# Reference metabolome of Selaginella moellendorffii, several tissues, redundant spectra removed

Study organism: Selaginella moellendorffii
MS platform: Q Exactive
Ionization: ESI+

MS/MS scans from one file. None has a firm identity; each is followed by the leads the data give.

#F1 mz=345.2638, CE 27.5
345.2641|0.035 C19H37O5+ precursor;327.2532|0.080 C19H35O4+;313.1082|0.043;117.0550|1.000 C5H9O3+;109.1018|0.042 C8H13+;95.0861|0.092 C7H11+;81.0707|0.059 C6H9+;69.0708|0.033;67.0551|0.020;61.0294|0.112 C2H5O2+;57.0345|0.440 C3H5O+
Interpretation: Best ion formula, uncertain: C19H37O5+.

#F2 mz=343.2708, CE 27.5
343.2703|1.000 C17H35N4O3+ precursor;175.0752|0.084 C11H11O2+;173.1398|0.370 C7H17N4O+;163.0753|0.022 C10H11O2+;156.1132|0.275 C7H14N3O+;137.0599|0.122 C8H9O2+;135.1166|0.037 C10H15+;135.0805|0.044 C9H11O+;131.1180|0.057 C6H15N2O+;115.0871|0.070 C5H11N2O+;114.0917|0.321 C6H12NO+;113.1077|0.170 C6H13N2+;107.0861|0.046 C8H11+;93.0704|0.047 C7H9+;81.0705|0.051 C6H9+;72.0815|0.032 C4H10N+;71.0498|0.027 C4H7O+;69.0706|0.031 C5H9+
Interpretation: Best ion formula, uncertain: C17H35N4O3+.

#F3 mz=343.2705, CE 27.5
343.2703|1.000 C17H35N4O3+ precursor;177.0541|0.044 C10H9O3+;175.0751|0.011;173.1397|0.443 C7H17N4O+;156.1132|0.314 C7H14N3O+;153.1273|0.035 C10H17O+;135.1170|0.080 C10H15+;131.1183|0.051 C6H15N2O+;115.0870|0.073 C5H11N2O+;114.0917|0.346 C6H12NO+;113.1077|0.177 C6H13N2+;107.0858|0.044 C8H11+;93.0703|0.058 C7H9+;81.0707|0.079 C6H9+;79.0546|0.010;72.0814|0.021 C4H10N+;71.0500|0.053 C4H7O+;69.0707|0.010
Interpretation: Best ion formula, uncertain: C17H35N4O3+.

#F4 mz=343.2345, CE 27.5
343.2341|1.000 C16H31N4O4+ precursor;325.2235|0.584 C16H29N4O3+;307.2130|0.642 C16H27N4O2+;289.2026|0.136 C16H25N4O+;237.1722|0.025;235.1555|0.146;197.1398|0.188 C9H17N4O+;194.1289|0.109 C10H16N3O+;176.1181|0.057 C10H14N3+;129.0912|0.042 C7H13O2+;122.0716|0.028 C6H8N3+;114.0918|0.278 C6H12NO+;111.0808|0.031 C7H11O+;83.0862|0.030 C6H11+;72.0816|0.046 C4H10N+
Interpretation: Ion C16H31N4O4+, likely [M+H]+ of C16H30N4O4; structure open.

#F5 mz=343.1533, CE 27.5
343.1533|1.000 C15H24ClN4O3+ precursor;307.1761|0.143 C15H23N4O3+;284.1046|0.157 C14H19ClNO3+;248.1284|0.052 C14H18NO3+;236.1029|0.199 C11H14N3O3+;220.1328|0.058 C13H18NO2+;189.0912|0.067;185.0365|0.142 C9H10ClO2+;181.0856|0.047;177.0546|0.189;166.0861|0.082 C9H12NO2+;149.0600|0.105;141.1136|0.150 C6H13N4+;137.0599|0.151;114.1028|0.088 C5H12N3+;100.0512|0.054 C3H6N3O+;99.0921|0.087 C5H11N2+;72.0816|0.290 C4H10N+
Interpretation: Ion C15H24ClN4O3+, likely [M+H]+ of C15H23ClN4O3; structure open.

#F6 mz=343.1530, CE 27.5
343.1532|1.000 C15H24ClN4O3+ precursor;307.1762|0.173 C15H23N4O3+;290.1502|0.053;284.1047|0.198 C14H19ClNO3+;248.1279|0.067 C14H18NO3+;236.1030|0.228 C11H14N3O3+;220.1329|0.066 C13H18NO2+;213.0314|0.060 C10H10ClO3+;185.0365|0.183 C9H10ClO2+;177.0547|0.202;166.0865|0.076 C9H12NO2+;149.0598|0.109;141.1134|0.155 C6H13N4+;137.0598|0.136;114.1029|0.104 C5H12N3+;100.0511|0.053 C3H6N3O+;99.0922|0.100 C5H11N2+;72.0816|0.371 C4H10N+
Interpretation: Ion C15H24ClN4O3+, likely [M+H]+ of C15H23ClN4O3; structure open.

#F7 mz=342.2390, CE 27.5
342.2379|1.000 C17H32N3O4+ precursor;157.0974|0.078 C7H13N2O2+;151.1113|0.032 C10H15O+;143.1181|0.626 C7H15N2O+;133.1017|0.044 C10H13+;127.0870|0.097 C6H11N2O+;125.1071|0.025;115.0873|0.060 C5H11N2O+;114.0917|0.309 C6H12NO+;109.1013|0.033 C8H13+;107.0856|0.025;93.0702|0.029 C7H9+;84.0815|0.402 C5H10N+;84.0561|0.032 C3H6N3+;72.0815|0.040 C4H10N+;72.0450|0.023;70.0660|0.044 C4H8N+;55.0552|0.043 C4H7+
Interpretation: Best ion formula, uncertain: C17H32N3O4+.

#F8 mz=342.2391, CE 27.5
342.2380|1.000 C17H32N3O4+ precursor;283.2010|0.027;266.1754|0.056 C15H24NO3+;157.0973|0.110 C7H13N2O2+;143.1182|0.370 C7H15N2O+;133.1012|0.039 C10H13+;127.0868|0.107 C6H11N2O+;121.1011|0.025 C9H13+;115.0872|0.083 C5H11N2O+;114.0918|0.307 C6H12NO+;107.0858|0.032 C8H11+;98.0603|0.024 C5H8NO+;84.0815|0.373 C5H10N+;81.0704|0.028 C6H9+;72.0817|0.072 C4H10N+;72.0450|0.030 C3H6NO+;70.0658|0.031 C4H8N+;69.0705|0.031 C5H9+
Interpretation: Best ion formula, uncertain: C17H32N3O4+.

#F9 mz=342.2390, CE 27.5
342.2379|1.000 C17H32N3O4+ precursor;157.0974|0.078 C7H13N2O2+;151.1113|0.032 C10H15O+;143.1181|0.626 C7H15N2O+;133.1017|0.044 C10H13+;127.0870|0.097 C6H11N2O+;125.1071|0.025;115.0873|0.060 C5H11N2O+;114.0917|0.309 C6H12NO+;109.1013|0.033 C8H13+;107.0856|0.025;93.0702|0.029 C7H9+;84.0815|0.402 C5H10N+;84.0561|0.032 C3H6N3+;72.0815|0.040 C4H10N+;72.0450|0.023;70.0660|0.044 C4H8N+;55.0552|0.043 C4H7+
Interpretation: Best ion formula, uncertain: C17H32N3O4+.

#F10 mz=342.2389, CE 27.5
342.2407|1.000 C17H32N3O4+ precursor;310.2318|0.115;266.1750|0.068 C15H24NO3+;258.2006|0.095;198.1685|0.058;157.0971|0.121 C7H13N2O2+;144.1217|0.149;143.1181|0.639 C7H15N2O+;133.1012|0.054 C10H13+;127.0867|0.129 C6H11N2O+;115.0951|0.093;115.0869|0.129 C5H11N2O+;114.0918|0.642 C6H12NO+;85.0848|0.048;84.0815|0.606 C5H10N+;72.0816|0.109 C4H10N+;72.0451|0.058 C3H6NO+;70.0660|0.092 C4H8N+
Interpretation: Best ion formula, uncertain: C17H32N3O4+.

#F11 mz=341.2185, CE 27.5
341.2184|1.000 C16H29N4O4+ precursor;175.1191|0.241 C6H15N4O2+;173.1400|0.112 C7H17N4O+;158.0925|0.091 C6H12N3O2+;156.1133|0.111 C7H14N3O+;130.0978|0.103 C5H12N3O+;121.1015|0.177 C9H13+;116.0709|0.209 C5H10NO2+;115.0871|0.051 C5H11N2O+;114.0917|0.197 C6H12NO+;113.1076|0.067 C6H13N2+;112.0875|0.055 C5H10N3+;93.0705|0.312 C7H9+;85.0655|0.067 C5H9O+;81.0708|0.055 C6H9+;72.0816|0.048 C4H10N+;70.0660|0.224 C4H8N+;60.0565|0.248
Interpretation: Ion C16H29N4O4+, likely [M+H]+ of C16H28N4O4; structure open. Likely class: Carboxylic acids and derivatives.

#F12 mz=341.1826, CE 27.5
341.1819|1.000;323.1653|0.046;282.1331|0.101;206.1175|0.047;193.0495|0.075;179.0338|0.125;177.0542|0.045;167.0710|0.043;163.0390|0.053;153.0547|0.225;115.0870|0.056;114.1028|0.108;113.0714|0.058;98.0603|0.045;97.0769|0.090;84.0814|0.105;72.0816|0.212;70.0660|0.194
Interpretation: Likely calcium adduct ion: CaC11H31N3O6+.

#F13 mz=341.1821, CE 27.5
341.1821|0.583 C15H25N4O5+ precursor;278.1505|0.053 C14H20N3O3+;211.1192|0.060 C9H15N4O2+;193.0495|0.088 C10H9O4+;183.0655|0.070 C9H11O4+;179.0340|1.000 C9H7O4+;165.0545|0.040 C9H9O3+;157.1087|0.111 C6H13N4O+;153.0546|0.034;151.0389|0.058 C8H7O3+;131.1293|0.064 C5H15N4+;126.1029|0.084 C6H12N3+;114.1029|0.173 C5H12N3+;98.0606|0.047 C5H8NO+;97.0766|0.049 C5H9N2+;84.0816|0.038;72.0816|0.175 C4H10N+;70.0660|0.033
Interpretation: Best ion formula, uncertain: C15H25N4O5+.

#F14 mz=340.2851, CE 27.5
340.2858|1.000 C20H38NO3+ precursor;299.2419|0.042;298.9262|0.036;298.2747|0.169 C18H36NO2+;280.2633|0.074 C18H34NO+;275.9106|0.201;257.9002|0.074;252.8935|0.268;233.9008|0.180;142.1592|0.132 C9H20N+;133.0886|0.036;97.1019|0.056 C7H13+;95.0858|0.048 C7H11+;83.0864|0.061 C6H11+;81.0706|0.050 C6H9+;69.0708|0.073 C5H9+;60.0453|0.225 C2H6NO+;55.0551|0.036 C4H7+
Interpretation: Best ion formula, uncertain: C20H38NO3+.

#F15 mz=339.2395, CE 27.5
339.2391|1.000 C17H31N4O3+ precursor;297.2262|0.008;280.2025|0.022 C15H26N3O2+;226.1550|0.036 C11H20N3O2+;220.1697|0.032 C14H22NO+;197.1398|0.339 C9H17N4O+;189.0557|0.013;156.1130|0.008;149.0962|0.023 C10H13O+;138.1027|0.022 C7H12N3+;137.0598|0.033 C8H9O2+;131.0493|0.009;121.1013|0.008;114.0917|0.225 C6H12NO+;105.0701|0.007;84.0563|0.069 C3H6N3+;72.0817|0.026 C4H10N+;72.0451|0.017 C3H6NO+
Interpretation: Ion C17H31N4O3+, likely [M+H]+ of C17H30N4O3; structure open.
Possible structures for C17H30N4O3 [M+H]+ (probability): CC(=O)NCCCCN1CC(C(CCC=C(C)C)C(=O)O)N=C1N (in silico) (16%) | other (84%)

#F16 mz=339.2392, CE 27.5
339.2392|1.000 C17H31N4O3+ precursor;280.2015|0.020 C15H26N3O2+;226.1545|0.043 C11H20N3O2+;197.1398|0.424 C9H17N4O+;138.1024|0.025 C7H12N3+;114.0917|0.228 C6H12NO+;84.0564|0.103 C3H6N3+;72.0816|0.033 C4H10N+;72.0451|0.017 C3H6NO+
Interpretation: Ion C17H31N4O3+, likely [M+H]+ of C17H30N4O3; structure open.
Possible structures for C17H30N4O3 [M+H]+ (probability): CC(=O)NCCCCN1CC(C(CCC=C(C)C)C(=O)O)N=C1N (in silico) (16%) | other (84%)

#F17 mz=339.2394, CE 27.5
339.2391|1.000 C17H31N4O3+ precursor;297.2179|0.102 C16H29N2O3+;279.2067|0.037 C16H27N2O2+;276.2068|0.089 C16H26N3O+;262.1917|0.032 C15H24N3O+;237.1966|0.114 C14H25N2O+;235.1155|0.025;220.1696|0.601 C14H22NO+;219.1855|0.025 C14H23N2+;178.1226|0.052 C11H16NO+;167.1064|0.051 C10H15O2+;149.0962|0.052 C10H13O+;131.1180|0.032 C6H15N2O+;125.0598|0.015;114.0917|0.232 C6H12NO+;113.1076|0.015;81.0705|0.029 C6H9+;72.0817|0.055 C4H10N+
Interpretation: Ion C17H31N4O3+, likely [M+H]+ of C17H30N4O3; structure open.

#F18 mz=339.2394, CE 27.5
339.2391|1.000 C17H31N4O3+ precursor;321.2285|0.071 C17H29N4O2+;280.2024|0.067 C15H26N3O2+;251.2117|0.027 C15H27N2O+;226.1550|0.038 C11H20N3O2+;225.1342|0.036 C10H17N4O2+;173.1394|0.015 C7H17N4O+;170.0968|0.014 C12H12N+;166.1231|0.012;156.1382|0.014 C9H18NO+;156.1136|0.029 C7H14N3O+;149.0953|0.012;114.0918|0.316 C6H12NO+;113.1081|0.014 C6H13N2+;112.0760|0.015 C6H10NO+;72.0818|0.072 C4H10N+;72.0451|0.030 C3H6NO+;70.0657|0.027 C4H8N+
Interpretation: Best ion formula, uncertain: C17H31N4O3+.

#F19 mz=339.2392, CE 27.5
339.2391|1.000 C17H31N4O3+ precursor;279.2057|0.061;237.1964|0.098 C14H25N2O+;220.1697|0.306 C14H22NO+;178.1228|0.080 C11H16NO+;173.1397|0.024 C7H17N4O+;167.1068|0.038 C10H15O2+;156.1132|0.056 C7H14N3O+;150.0913|0.019 C9H12NO+;149.0964|0.087 C10H13O+;131.1179|0.053 C6H15N2O+;121.1014|0.040 C9H13+;115.0872|0.032 C5H11N2O+;114.0917|0.341 C6H12NO+;113.1077|0.092 C6H13N2+;72.0817|0.068 C4H10N+;72.0450|0.017 C3H6NO+;69.0705|0.050 C5H9+
Interpretation: Ion C17H31N4O3+, likely [M+H]+ of C17H30N4O3; structure open.

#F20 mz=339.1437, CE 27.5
339.1453|0.373 C17H23O7+ precursor;321.1339|0.457 C17H21O6+;251.0697|0.341;235.1328|0.329 C14H19O3+;217.1225|0.299 C14H17O2+;149.0961|0.261 C10H13O+;137.0960|0.228 C9H13O+;121.1013|0.197 C9H13+;109.1017|0.155 C8H13+;107.0860|0.194 C8H11+;105.0704|0.210 C8H9+;93.0703|0.232 C7H9+;91.0548|0.186 C7H7+;85.0291|0.165 C4H5O2+;81.0708|0.156 C6H9+;79.0551|0.187 C6H7+;69.0344|1.000 C4H5O+;67.0551|0.295 C5H7+
Interpretation: Ion C17H23O7+, likely [M+H]+ of C17H22O7; structure open.

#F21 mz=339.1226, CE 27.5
339.1221|1.000 C20H19O5+ precursor;324.0985|0.081;311.1272|0.284;307.0959|0.370;281.0808|0.078 C17H13O4+;279.1028|0.165 C18H15O3+;278.0935|0.098 C18H14O3+•;265.0854|0.084 C17H13O3+;264.0780|0.309 C17H12O3+•;261.0904|0.091;251.1060|0.287;247.0756|0.158 C17H11O2+;236.0828|0.122 C16H12O2+•;229.0864|0.190 C14H13O3+;220.0882|0.095 C16H12O+•;219.0805|0.159 C16H11O+;214.0620|0.078 C13H10O3+•;159.0804|0.085 C11H11O+
Interpretation: Ion formula C20H19O5+; adduct and structure open.

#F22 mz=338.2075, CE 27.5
338.2074|1.000 C17H28N3O4+ precursor;295.2029|0.038 C16H27N2O3+;279.1700|0.046 C15H23N2O3+;218.1542|0.028 C14H20NO+;163.0389|0.032 C9H7O3+;157.0976|0.060 C7H13N2O2+;147.0805|0.061 C10H11O+;143.1181|0.125 C7H15N2O+;137.0959|0.034 C9H13O+;127.0867|0.041 C6H11N2O+;119.0859|0.027 C9H11+;115.0870|0.054 C5H11N2O+;114.0917|0.253 C6H12NO+;95.0498|0.024 C6H7O+;84.0815|0.142 C5H10N+;72.0815|0.081 C4H10N+;72.0451|0.026 C3H6NO+;70.0659|0.044 C4H8N+
Interpretation: Best ion formula, uncertain: C17H28N3O4+.

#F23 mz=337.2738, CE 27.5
337.2735|1.000 C21H37O3+ precursor;161.1328|0.029 C12H17+;147.1166|0.044 C11H15+;133.1013|0.036 C10H13+;121.1012|0.037 C9H13+;109.1016|0.176 C8H13+;107.0861|0.087 C8H11+;95.0860|0.321 C7H11+;93.0702|0.090 C7H9+;91.0546|0.040 C7H7+;83.0861|0.093 C6H11+;81.0706|0.393 C6H9+;79.0548|0.085 C6H7+;71.0860|0.027 C5H11+;69.0707|0.242 C5H9+;67.0551|0.276 C5H7+;57.0342|0.123 C3H5O+;55.0551|0.128 C4H7+
Interpretation: A weak lead: MG 18:2, C21H38O4, [M+H-H2O]+.

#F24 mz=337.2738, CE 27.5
337.2736|1.000 C21H37O3+ precursor;133.1013|0.035 C10H13+;123.1169|0.034 C9H15+;121.1012|0.049 C9H13+;119.0859|0.031 C9H11+;109.1018|0.090 C8H13+;105.0702|0.045 C8H9+;97.1016|0.056 C7H13+;95.0861|0.258 C7H11+;93.0705|0.078 C7H9+;91.0547|0.052 C7H7+;83.0863|0.110 C6H11+;81.0706|0.312 C6H9+;79.0549|0.046 C6H7+;69.0707|0.195 C5H9+;67.0551|0.280 C5H7+;57.0345|0.125 C3H5O+;55.0552|0.137 C4H7+
Interpretation: Probably MG 18:2, C21H38O4, as [M+H-H2O]+.

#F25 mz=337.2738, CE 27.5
337.2733|1.000 C21H37O3+ precursor;133.1010|0.041 C10H13+;123.1170|0.037 C9H15+;119.0855|0.038 C9H11+;109.1017|0.107 C8H13+;107.0858|0.057 C8H11+;105.0700|0.045 C8H9+;97.1017|0.057 C7H13+;95.0861|0.289 C7H11+;93.0705|0.094 C7H9+;91.0550|0.057 C7H7+;83.0862|0.113 C6H11+;81.0706|0.347 C6H9+;79.0549|0.087 C6H7+;69.0707|0.223 C5H9+;67.0551|0.332 C5H7+;57.0345|0.107 C3H5O+;55.0552|0.135 C4H7+
Interpretation: Probably MG 18:2, C21H38O4, as [M+H-H2O]+.
